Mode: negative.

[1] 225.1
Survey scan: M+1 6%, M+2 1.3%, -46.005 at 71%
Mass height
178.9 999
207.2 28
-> Ion formula probably C7H13O8-. A better scan would help confirm this. RT 26.7 min. Collision energy 35.

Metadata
Listed for the study as a whole: Jatropha curcas, blank sample
MS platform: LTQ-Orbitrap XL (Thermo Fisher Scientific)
This injection: organism: Jatropha curcas; tissue: fruit; isolate: KDRI2022_SE15_JC0004
Study: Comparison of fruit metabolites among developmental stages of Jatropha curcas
